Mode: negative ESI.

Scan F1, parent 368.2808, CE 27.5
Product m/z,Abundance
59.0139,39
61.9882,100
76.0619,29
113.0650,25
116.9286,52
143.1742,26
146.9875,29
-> The ion is C21H38NO4-. Some main peaks are unassigned, so the spectrum may be mixed.

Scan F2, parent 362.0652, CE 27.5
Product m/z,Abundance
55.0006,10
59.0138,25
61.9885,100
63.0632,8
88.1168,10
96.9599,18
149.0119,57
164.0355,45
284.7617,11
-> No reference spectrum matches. Ranked ion formulas (unconfirmed): C13H17NO9P- (score 0.34, explains 64%); C12H16N3O8S- (score 0.12, explains 73%). By mass alone: 59.0138 C2H3O2-.

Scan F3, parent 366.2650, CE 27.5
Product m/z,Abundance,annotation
60.9929,3,
72.0089,4,
72.0454,5,C3H6NO-
74.0247,100,C2H4NO2-
84.0453,2,
104.0353,21,C3H6NO3-
261.2220,6,C18H29O-
290.2502,4,
292.2640,4,
304.2647,23,C20H34NO-
318.2440,21,C20H32NO2-
336.2546,41,C20H34NO3-
366.2650,86,C21H36NO4- precursor
-> A weak lead: FA 18:2 amide of serine, C21H37NO4, [M-H]-. Estimated probability 0.60.

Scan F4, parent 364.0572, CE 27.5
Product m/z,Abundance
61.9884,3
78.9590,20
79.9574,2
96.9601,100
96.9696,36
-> Likely inorganic or metal-containing ion. Estimated probability 0.80.

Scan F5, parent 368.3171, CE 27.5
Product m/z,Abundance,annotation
130.0872,100,C6H12NO2-
324.3274,8,C21H42NO-
368.3172,57,C22H42NO3- precursor
-> Tentatively Leu-C16:0, CCCCCCCCCCCCCCCC(=O)NC(CC(C)C)C(=O)O or a related isomer (C22H43NO3, [M-H]-). Class: Carboxylic acids and derivatives. Estimated probability 0.51.
Ranked candidates for C22H43NO3 [M-H]-: 51% Leu-C16:0, CCCCCCCCCCCCCCCC(=O)NC(CC(C)C)C(=O)O; 14% N-Palmitoyl isoleucine, CCCCCCCCCCCCCCCC(=O)NC(C(=O)O)C(C)CC; 9% 6-(hexadecanoylamino)hexanoic acid, CCCCCCCCCCCCCCCC(=O)NCCCCCC(=O)O; 4% 2-(hexadecanoylamino)hexanoic acid, CCCCCCCCCCCCCCCC(=O)NC(CCCC)C(=O)O; 22% none of these

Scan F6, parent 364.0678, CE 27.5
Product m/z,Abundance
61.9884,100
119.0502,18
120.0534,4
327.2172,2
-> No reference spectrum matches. Ranked ion formulas (unconfirmed): C16H14NO9- (score 0.69, explains 75%).

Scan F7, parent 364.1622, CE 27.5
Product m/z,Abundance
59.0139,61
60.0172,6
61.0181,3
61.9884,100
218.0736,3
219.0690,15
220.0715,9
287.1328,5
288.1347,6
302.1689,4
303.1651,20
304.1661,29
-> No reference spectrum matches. No confident formula. By mass alone: 59.0139 C2H3O2-.

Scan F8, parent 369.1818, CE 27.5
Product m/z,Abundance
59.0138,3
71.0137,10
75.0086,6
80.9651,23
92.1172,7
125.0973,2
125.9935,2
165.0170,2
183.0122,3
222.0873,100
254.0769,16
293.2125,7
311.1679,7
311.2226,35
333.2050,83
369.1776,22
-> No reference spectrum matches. No confident formula. Neutral losses: HCl to 333.2050. By mass alone: 75.0086 C2H3O3-, 71.0137 C3H3O2-.

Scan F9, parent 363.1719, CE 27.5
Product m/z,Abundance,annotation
61.9884,17,
119.0502,100,C8H7O-
171.1028,2,
327.2182,16,
363.1720,5,C22H23N2O3- precursor
-> Best ion formula, uncertain: C22H23N2O3-. Estimated probability 0.57.

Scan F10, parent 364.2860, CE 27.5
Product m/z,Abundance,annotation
102.0560,100,C4H8NO2-
277.2179,3,
364.2861,47,C22H38NO3- precursor
-> A weak lead: FA 18:2 amide of gamma-aminobutyric acid, C22H39NO3, [M-H]-. Estimated probability 0.58.

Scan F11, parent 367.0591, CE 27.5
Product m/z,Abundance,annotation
63.0240,6,C5H3-
65.0033,9,C4HO-
83.0139,9,C4H3O2-
107.0139,17,
108.0218,8,
136.0168,9,
149.0243,9,C8H5O3-
151.0037,41,
164.0115,14,
164.0479,21,C9H8O3-•
177.0190,4,
179.0714,15,C10H11O3-
189.0036,4,
196.0021,9,
316.0583,7,
331.0825,100,C17H15O7-
332.0860,4,
-> Best ion formula, uncertain: C17H16ClO7-. Estimated probability 0.80.
Ranked candidates for C17H16O7 [M+Cl]-: 30% COc1cc(C2CC(=O)c3c(O)cc(O)cc3O2)cc(OC)c1O; 70% none of these

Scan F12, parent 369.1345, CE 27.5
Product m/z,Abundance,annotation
59.0139,22,C2H3O2-
74.9618,4,
113.0973,2,
117.0346,100,C8H5O-
118.0424,2,
121.0295,49,C7H5O2-
123.0452,14,C7H7O2-
133.0295,13,C8H5O2-
134.0373,3,
139.1127,5,C9H15O-
145.0295,5,C9H5O2-
162.0322,22,C9H6O3-•
171.1026,3,
177.0555,3,
293.2126,7,
315.1945,30,
325.1455,5,
351.1700,2,
369.1349,32,C21H21O6- precursor
-> Ion C21H21O6-, likely [M-H]- of C21H22O6; structure open. Class: Cinnamic acids and derivatives. Estimated probability 0.76.
Ranked candidates for C21H22O6 [M-H]-: 17% COc1cc(C=CCOC(=O)C=Cc2ccc(O)cc2)cc(OC)c1OC (in silico); 83% none of these

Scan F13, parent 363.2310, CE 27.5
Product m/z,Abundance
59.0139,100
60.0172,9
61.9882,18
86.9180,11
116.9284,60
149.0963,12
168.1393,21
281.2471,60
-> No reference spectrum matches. No confident formula. By mass alone: 168.1393 C10H18NO-, 59.0139 C2H3O2-.

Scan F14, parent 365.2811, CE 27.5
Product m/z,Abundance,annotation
59.0139,100,C2H3O2-
61.9884,18,
71.0137,17,C3H3O2-
77.9330,12,
197.1913,16,C13H25O-
201.0258,33,
269.2118,81,C16H29O3-
283.2639,29,C18H35O2-
311.0329,17,
-> Best ion formula, uncertain: C21H37N2O3-. Estimated probability 0.70.

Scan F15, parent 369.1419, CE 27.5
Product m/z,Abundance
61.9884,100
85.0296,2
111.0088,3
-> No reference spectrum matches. Ranked ion formulas (unconfirmed): C15H21N4O7- (score 0.32, explains 94%).

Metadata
Organism listed for the study: Zea mays
Mass spectrometer: Q Exactive
Data set: Reference metabolome of Zea mays, several tissues, redundant spectra removed
